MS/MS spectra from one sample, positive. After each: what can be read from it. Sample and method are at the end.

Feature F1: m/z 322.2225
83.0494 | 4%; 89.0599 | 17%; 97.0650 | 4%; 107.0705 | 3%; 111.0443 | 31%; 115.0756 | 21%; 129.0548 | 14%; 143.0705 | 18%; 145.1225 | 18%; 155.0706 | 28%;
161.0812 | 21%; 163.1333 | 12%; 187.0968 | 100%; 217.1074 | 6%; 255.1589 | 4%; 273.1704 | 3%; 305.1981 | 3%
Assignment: Composition C15H32NO6+; not identified further. Eluted at 9.4 min.
Peak assignments: 83.0494 C5H7O+; 89.0599 C4H9O2+; 111.0443 C6H7O2+; 115.0756 C6H11O2+; 129.0548 C6H9O3+; 143.0705 C7H11O3+; 145.1225 C8H17O2+; 155.0706 C8H11O3+; 161.0812 C7H13O4+; 163.1333 C8H19O3+; 255.1589 C14H23O4+ loss of CH9NO2

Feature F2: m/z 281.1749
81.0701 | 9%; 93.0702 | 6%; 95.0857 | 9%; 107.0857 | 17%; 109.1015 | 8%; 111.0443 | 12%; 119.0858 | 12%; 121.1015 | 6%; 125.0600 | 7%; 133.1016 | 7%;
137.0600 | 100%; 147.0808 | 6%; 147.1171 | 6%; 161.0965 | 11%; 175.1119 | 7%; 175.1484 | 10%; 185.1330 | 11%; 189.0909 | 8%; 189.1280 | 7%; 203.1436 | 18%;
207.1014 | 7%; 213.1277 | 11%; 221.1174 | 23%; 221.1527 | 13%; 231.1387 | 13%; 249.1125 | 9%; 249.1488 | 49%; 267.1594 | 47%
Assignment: C16H25O4+; most likely C16H24O4 as [M+H]+. No structure assigned. Eluted at 9.3 min.
Peak assignments: 81.0701 C6H9+; 93.0702 C7H9+; 95.0857 C7H11+; 107.0857 C8H11+; 109.1015 C8H13+; 111.0443 C6H7O2+; 119.0858 C9H11+; 121.1015 C9H13+; 125.0600 C7H9O2+; 133.1016 C10H13+; 137.0600 C8H9O2+; 147.0808 C10H11O+; 147.1171 C11H15+; 161.0965 C11H13O+; 175.1119 C12H15O+; 175.1484 C13H19+; 185.1330 C14H17+ loss of C2H8O4; 189.1280 C13H17O+ loss of C3H8O3; 203.1436 C14H19O+ loss of C2H6O3; 207.1014 C12H15O3+ loss of C4H10O; 213.1277 C15H17O+ loss of CH8O3; 221.1174 C13H17O3+ loss of C3H8O; 231.1387 C15H19O2+ loss of CH6O2; 249.1488 C15H21O3+ loss of CH4O; 267.1594 C15H23O4+ loss of CH2

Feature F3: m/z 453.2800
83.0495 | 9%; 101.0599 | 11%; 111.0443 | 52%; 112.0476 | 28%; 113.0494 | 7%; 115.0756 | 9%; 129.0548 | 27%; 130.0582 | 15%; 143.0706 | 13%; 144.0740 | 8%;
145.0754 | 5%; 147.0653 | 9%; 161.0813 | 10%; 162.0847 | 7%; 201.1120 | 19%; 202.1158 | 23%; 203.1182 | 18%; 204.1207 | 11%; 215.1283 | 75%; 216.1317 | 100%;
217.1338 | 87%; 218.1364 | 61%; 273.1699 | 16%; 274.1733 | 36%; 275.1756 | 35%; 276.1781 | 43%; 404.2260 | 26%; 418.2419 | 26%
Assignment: Mass differences fit H2O + NH3 to 418.2419. Fragments with one fitting formula: 161.0813 C7H13O4+, 147.0653 C6H11O4+, 143.0706 C7H11O3+, 129.0548 C6H9O3+, 115.0756 C6H11O2+, 111.0443 C6H7O2+, 101.0599 C5H9O2+, 83.0495 C5H7O+. Formula: undetermined. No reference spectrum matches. Eluted at 9.2 min.

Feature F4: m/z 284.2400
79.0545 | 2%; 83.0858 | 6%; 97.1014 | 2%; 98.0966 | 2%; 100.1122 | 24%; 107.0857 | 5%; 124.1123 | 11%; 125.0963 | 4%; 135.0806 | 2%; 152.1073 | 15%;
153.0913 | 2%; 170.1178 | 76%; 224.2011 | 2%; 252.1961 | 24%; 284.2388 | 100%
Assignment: Fragments with one fitting formula: 124.1123 C8H14N+, 100.1122 C6H14N+, 83.0858 C6H11+. Formula: undetermined. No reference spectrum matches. Eluted at 9.2 min.

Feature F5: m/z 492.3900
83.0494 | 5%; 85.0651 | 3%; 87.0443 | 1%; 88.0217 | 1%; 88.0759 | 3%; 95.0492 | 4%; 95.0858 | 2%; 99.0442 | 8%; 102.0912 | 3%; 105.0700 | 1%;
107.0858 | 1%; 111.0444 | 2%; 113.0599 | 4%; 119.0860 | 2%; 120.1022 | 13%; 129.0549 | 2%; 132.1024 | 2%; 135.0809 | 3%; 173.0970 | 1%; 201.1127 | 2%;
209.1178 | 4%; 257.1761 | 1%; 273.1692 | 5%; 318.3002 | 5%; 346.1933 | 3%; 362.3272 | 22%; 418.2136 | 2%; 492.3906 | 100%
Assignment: C26H54NO7+; most likely C26H54NO7 as [M]+. No structure assigned. Eluted at 9.4 min.
Peak assignments: 83.0494 C5H7O+; 85.0651 C5H9O+; 87.0443 C4H7O2+; 88.0759 C4H10NO+; 95.0492 C6H7O+; 95.0858 C7H11+; 99.0442 C5H7O2+; 102.0912 C5H12NO+; 105.0700 C8H9+; 107.0858 C8H11+; 111.0444 C6H7O2+; 113.0599 C6H9O2+; 119.0860 C9H11+; 120.1022 C5H14NO2+; 129.0549 C6H9O3+; 132.1024 C6H14NO2+; 135.0809 C9H11O+; 173.0970 C12H13O+; 201.1127 C10H17O4+; 209.1178 C12H17O3+; 257.1761 C14H25O4+; 318.3002 C18H40NO3+; 362.3272 C20H44NO4+; 492.3906 C26H54NO7+ precursor

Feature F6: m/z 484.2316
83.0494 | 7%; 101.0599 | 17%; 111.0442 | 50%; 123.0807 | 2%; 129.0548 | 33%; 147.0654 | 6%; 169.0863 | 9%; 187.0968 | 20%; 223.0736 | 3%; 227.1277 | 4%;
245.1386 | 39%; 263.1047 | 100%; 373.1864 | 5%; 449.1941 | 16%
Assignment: Tentative composition C22H39KNO8+. Another ion of the same compound would help confirm this. Eluted at 9.5 min.
Peak assignments: 83.0494 C5H7O+; 101.0599 C5H9O2+; 111.0442 C6H7O2+; 129.0548 C6H9O3+; 147.0654 C6H11O4+; 169.0863 C9H13O3+; 187.0968 C9H15O4+; 245.1386 C12H21O5+; 263.1047 C13H20KO3+; 373.1864 C18H29O8+; 449.1941 C22H34KO7+ loss of H2O + NH3

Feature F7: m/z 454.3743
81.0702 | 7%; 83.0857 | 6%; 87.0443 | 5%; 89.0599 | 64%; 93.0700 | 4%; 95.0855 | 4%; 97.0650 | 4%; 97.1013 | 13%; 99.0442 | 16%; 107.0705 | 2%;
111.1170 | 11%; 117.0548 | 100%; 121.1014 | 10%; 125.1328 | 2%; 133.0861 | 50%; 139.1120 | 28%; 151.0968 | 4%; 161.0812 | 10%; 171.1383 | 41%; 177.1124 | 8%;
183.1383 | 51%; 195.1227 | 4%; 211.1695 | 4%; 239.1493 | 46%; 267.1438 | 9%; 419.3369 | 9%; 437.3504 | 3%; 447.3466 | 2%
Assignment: [M+NH4]+ of C23H48O7; a weak lead is CCCCCCCCCCCOCCOCCOCCOCCOCCOCCO or something close to it. Eluted at 9.5 min.
Peak assignments: 81.0702 C6H9+; 83.0857 C6H11+; 87.0443 C4H7O2+; 89.0599 C4H9O2+; 93.0700 C7H9+; 95.0855 C7H11+; 97.1013 C7H13+; 99.0442 C5H7O2+; 111.1170 C8H15+; 117.0548 C5H9O3+; 121.1014 C9H13+; 133.0861 C6H13O3+; 139.1120 C9H15O+; 151.0968 C6H15O4+; 161.0812 C7H13O4+; 171.1383 C10H19O2+; 177.1124 C8H17O4+; 183.1383 C11H19O2+; 239.1493 C10H23O6+; 419.3369 C23H47O6+ loss of H2O + NH3

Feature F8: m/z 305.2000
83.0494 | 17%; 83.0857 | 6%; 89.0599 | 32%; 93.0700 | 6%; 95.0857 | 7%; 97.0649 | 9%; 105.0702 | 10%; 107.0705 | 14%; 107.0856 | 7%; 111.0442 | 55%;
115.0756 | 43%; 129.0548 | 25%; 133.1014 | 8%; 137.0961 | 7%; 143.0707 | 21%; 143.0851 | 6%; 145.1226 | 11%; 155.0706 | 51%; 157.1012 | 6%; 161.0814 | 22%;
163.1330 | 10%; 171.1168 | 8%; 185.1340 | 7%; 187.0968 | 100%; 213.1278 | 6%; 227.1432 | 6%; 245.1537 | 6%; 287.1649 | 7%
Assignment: Fragments with one fitting formula: 171.1168 C13H15+, 157.1012 C12H13+, 145.1226 C8H17O2+, 133.1014 C10H13+, 115.0756 C6H11O2+, 107.0856 C8H11+, 105.0702 C8H9+, 97.0649 C6H9O+, 95.0857 C7H11+, 93.0700 C7H9+, 89.0599 C4H9O2+, 83.0857 C6H11+, 83.0494 C5H7O+. Often a marker: 89.0599 (polyethylene glycol unit); isomers are possible. Formula: undetermined. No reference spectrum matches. Eluted at 9.4 min.

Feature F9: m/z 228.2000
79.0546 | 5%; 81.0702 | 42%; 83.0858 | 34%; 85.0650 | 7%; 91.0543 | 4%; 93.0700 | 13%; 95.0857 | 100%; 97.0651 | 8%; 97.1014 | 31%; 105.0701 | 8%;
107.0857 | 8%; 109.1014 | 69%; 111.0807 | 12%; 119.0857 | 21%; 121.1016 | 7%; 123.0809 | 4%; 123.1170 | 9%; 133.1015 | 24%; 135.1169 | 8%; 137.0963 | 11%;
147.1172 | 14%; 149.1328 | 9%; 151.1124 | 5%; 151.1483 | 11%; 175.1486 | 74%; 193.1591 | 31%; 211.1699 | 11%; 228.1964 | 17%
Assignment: Formula: undetermined. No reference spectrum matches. Eluted at 9.4 min.

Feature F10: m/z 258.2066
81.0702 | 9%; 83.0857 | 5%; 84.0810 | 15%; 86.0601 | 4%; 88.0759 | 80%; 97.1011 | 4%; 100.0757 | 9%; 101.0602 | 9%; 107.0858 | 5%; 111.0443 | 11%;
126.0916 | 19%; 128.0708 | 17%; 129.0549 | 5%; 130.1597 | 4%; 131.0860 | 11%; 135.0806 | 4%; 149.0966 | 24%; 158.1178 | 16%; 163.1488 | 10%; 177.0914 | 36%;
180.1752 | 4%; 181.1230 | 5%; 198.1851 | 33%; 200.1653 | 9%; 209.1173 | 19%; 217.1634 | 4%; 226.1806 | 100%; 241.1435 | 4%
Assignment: C14H28NO3+; most likely C14H27NO3 as [M+H]+. No structure assigned. Eluted at 9.5 min.
Peak assignments: 81.0702 C6H9+; 83.0857 C6H11+; 84.0810 C5H10N+; 88.0759 C4H10NO+; 97.1011 C7H13+; 100.0757 C5H10NO+; 101.0602 C5H9O2+; 107.0858 C8H11+; 111.0443 C6H7O2+; 126.0916 C7H12NO+; 128.0708 C6H10NO2+; 129.0549 C6H9O3+; 130.1597 C8H20N+; 131.0860 C10H11+; 135.0806 C9H11O+; 158.1178 C8H16NO2+; 163.1488 C12H19+ loss of C2H9NO3; 181.1230 C11H17O2+ loss of C3H11NO; 198.1851 C12H24NO+ loss of C2H4O2; 200.1653 C11H22NO2+ loss of C3H6O; 226.1806 C13H24NO2+ loss of CH4O

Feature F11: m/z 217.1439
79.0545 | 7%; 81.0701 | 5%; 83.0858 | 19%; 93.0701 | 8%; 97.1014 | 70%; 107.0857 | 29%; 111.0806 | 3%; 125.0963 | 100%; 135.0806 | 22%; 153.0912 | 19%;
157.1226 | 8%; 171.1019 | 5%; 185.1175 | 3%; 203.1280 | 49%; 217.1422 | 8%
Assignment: Likely Dimethyl azelate, COC(=O)CCCCCCCC(=O)OC (C11H20O4, [M+H]+). Eluted at 9.3 min.
Ranked candidates for C11H20O4 [M+H]+: Dimethyl azelate, COC(=O)CCCCCCCC(=O)OC, p=71%; 10-Methoxy-10-oxodecanoic acid, COC(=O)CCCCCCCCC(=O)O, p=4%; other, p=25%
Peak assignments: 79.0545 C6H7+; 81.0701 C6H9+; 83.0858 C6H11+; 93.0701 C7H9+; 97.1014 C7H13+; 107.0857 C8H11+; 125.0963 C8H13O+ loss of C3H8O3; 135.0806 C9H11O+ loss of C2H10O3; 153.0912 C9H13O2+ loss of C2H8O2; 157.1226 C9H17O2+ loss of C2H4O2; 171.1019 C9H15O3+ loss of C2H6O; 203.1280 C10H19O4+ loss of CH2; 217.1422 C11H21O4+ precursor

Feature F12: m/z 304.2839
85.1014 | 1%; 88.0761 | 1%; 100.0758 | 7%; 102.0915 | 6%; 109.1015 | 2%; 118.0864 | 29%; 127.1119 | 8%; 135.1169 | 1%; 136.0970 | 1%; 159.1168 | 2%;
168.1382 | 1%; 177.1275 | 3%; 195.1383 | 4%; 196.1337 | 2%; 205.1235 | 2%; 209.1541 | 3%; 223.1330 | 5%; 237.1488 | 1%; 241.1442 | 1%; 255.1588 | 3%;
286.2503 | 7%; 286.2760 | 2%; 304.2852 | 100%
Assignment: Tentative composition C17H38NO3+. Eluted at 9.3 min.
Peak assignments: 100.0758 C5H10NO+; 102.0915 C5H12NO+; 109.1015 C8H13+; 118.0864 C5H12NO2+; 127.1119 C8H15O+; 304.2852 C17H38NO3+ precursor

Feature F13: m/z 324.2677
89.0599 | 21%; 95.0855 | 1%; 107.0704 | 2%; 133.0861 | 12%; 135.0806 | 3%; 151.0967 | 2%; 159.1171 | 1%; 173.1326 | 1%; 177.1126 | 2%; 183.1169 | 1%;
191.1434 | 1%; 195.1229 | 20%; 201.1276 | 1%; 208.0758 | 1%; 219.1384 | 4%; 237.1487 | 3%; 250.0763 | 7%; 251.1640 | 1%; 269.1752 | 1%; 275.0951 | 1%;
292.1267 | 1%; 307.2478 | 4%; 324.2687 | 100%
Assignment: Fragments with one fitting formula: 107.0704 C4H11O3+, 89.0599 C4H9O2+. Often a marker: 89.0599 (polyethylene glycol unit); isomers are possible. Formula: undetermined. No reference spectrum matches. Eluted at 9.5 min.

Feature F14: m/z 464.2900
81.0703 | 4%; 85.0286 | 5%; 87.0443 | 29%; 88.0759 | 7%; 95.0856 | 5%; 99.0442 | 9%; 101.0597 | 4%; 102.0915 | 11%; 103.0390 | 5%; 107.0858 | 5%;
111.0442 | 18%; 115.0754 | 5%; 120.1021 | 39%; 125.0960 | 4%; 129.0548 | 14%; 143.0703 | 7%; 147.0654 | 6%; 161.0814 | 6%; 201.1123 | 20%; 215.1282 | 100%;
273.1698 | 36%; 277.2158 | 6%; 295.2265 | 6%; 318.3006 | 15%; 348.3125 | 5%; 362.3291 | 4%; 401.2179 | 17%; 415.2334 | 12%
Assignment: Fragments with one fitting formula: 161.0814 C7H13O4+, 147.0654 C6H11O4+, 143.0703 C7H11O3+, 129.0548 C6H9O3+, 120.1021 C5H14NO2+, 111.0442 C6H7O2+, 102.0915 C5H12NO+, 99.0442 C5H7O2+, 88.0759 C4H10NO+, 87.0443 C4H7O2+. Formula: undetermined. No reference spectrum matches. Eluted at 9.2 min.

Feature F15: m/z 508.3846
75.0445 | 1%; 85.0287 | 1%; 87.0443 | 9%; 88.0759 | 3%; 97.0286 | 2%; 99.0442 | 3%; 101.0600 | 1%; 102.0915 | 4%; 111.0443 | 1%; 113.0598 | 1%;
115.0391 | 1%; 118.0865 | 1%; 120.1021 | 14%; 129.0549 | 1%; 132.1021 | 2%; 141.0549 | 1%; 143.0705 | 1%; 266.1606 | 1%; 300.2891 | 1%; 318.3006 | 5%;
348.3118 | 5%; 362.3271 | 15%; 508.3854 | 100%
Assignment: Mass differences fit C6H10O4 to 362.3271. Ranked ion formulas (unconfirmed): C26H54NO8+ (score 0.80, explains 100%). If C26H54NO8+: fragments: 362.3271 C20H44NO4+, 348.3118 C19H42NO4+, 318.3006 C18H40NO3+, 300.2891 C18H38NO2+, 266.1606 C11H24NO6+, 143.0705 C7H11O3+, 141.0549 C7H9O3+, 129.0549 C6H9O3+, 115.0391 C5H7O3+, 113.0598 C6H9O2+, 111.0443 C6H7O2+, 101.0600 C5H9O2+, 99.0442 C5H7O2+, 97.0286 C5H5O2+, 87.0443 C4H7O2+, 85.0287 C4H5O2+, 75.0445 C3H7O2+. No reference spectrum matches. Eluted at 9.2 min.

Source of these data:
Source given for the study: environmental samples
MS platform: Q Exactive
Study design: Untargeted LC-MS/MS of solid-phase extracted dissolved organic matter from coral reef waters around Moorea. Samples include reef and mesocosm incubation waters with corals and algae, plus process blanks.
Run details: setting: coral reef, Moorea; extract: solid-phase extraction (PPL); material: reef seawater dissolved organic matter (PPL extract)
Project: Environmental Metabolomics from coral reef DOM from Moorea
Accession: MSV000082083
